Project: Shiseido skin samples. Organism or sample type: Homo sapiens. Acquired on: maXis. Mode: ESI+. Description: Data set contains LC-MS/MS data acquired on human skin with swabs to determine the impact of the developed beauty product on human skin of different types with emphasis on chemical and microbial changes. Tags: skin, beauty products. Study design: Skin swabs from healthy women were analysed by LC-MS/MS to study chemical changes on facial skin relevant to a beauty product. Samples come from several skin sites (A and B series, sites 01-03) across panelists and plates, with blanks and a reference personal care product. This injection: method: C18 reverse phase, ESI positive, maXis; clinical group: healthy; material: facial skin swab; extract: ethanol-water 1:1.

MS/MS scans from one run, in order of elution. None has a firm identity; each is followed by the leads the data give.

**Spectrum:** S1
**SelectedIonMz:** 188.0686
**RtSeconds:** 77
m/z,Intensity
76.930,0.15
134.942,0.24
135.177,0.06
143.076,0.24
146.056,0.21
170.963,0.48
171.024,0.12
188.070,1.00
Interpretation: Tentative composition C11H10NO2+. A better scan would help confirm this. Some main peaks are unassigned, so the spectrum may be mixed.

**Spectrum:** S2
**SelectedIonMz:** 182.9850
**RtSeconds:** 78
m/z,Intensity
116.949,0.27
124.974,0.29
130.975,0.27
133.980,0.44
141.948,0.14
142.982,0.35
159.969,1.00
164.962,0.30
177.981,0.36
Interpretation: Reads as inorganic or metal-containing ion. A better scan would help confirm this.

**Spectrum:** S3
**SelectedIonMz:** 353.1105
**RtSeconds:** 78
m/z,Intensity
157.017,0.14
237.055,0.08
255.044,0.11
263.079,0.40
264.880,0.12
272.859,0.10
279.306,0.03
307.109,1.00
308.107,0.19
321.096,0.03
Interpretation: Tentative composition C19H17N2O5+. A better scan would help confirm this.
Assigned peaks: 237.055: C15H9O3+; 307.109: C18H15N2O3+ loss of CH2O2

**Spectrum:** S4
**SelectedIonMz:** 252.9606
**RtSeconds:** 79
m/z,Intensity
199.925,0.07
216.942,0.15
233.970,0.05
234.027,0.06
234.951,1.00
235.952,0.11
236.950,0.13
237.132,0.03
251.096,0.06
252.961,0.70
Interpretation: Reads as inorganic or metal-containing ion.

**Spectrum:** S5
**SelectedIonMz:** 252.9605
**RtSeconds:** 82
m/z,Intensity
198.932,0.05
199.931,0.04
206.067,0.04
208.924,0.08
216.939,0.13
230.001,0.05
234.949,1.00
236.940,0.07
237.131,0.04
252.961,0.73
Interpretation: Reads as inorganic or metal-containing ion.

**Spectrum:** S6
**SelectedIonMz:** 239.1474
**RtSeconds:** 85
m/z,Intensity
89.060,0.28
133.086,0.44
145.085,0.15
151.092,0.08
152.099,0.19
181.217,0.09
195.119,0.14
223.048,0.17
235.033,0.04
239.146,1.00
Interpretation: [M+H]+ of C10H22O6; best candidate, uncertain: pentaethylene glycol, OCCOCCOCCOCCOCCO.
Chance of each structure for C10H22O6 [M+H]+: pentaethylene glycol, OCCOCCOCCOCCOCCO (0.55); other (0.45)
Assigned peaks: 89.060: C4H9O2+; 133.086: C6H13O3+; 145.085: C7H13O3+ loss of C3H10O3

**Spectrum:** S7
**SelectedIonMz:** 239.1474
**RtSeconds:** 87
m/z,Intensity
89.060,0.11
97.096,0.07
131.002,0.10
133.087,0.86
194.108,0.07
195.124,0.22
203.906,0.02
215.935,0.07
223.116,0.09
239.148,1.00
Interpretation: Likely pentaethylene glycol, OCCOCCOCCOCCOCCO (C10H22O6, [M+H]+). Class: Organooxygen compounds. A better scan would help confirm this.
Chance of each structure for C10H22O6 [M+H]+: pentaethylene glycol, OCCOCCOCCOCCOCCO (0.81); other (0.19)
Assigned peaks: 89.060: C4H9O2+ (*CCOCCO); 133.087: C6H13O3+ (*CCOCCOCCO); 195.124: C8H19O5+ loss of C2H4O; 223.116: C9H19O6+ loss of CH4; 239.148: C10H23O6+ precursor

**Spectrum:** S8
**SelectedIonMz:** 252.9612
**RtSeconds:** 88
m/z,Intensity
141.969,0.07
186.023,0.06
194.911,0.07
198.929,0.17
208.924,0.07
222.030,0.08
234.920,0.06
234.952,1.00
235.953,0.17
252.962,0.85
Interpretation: Reads as inorganic or metal-containing ion.
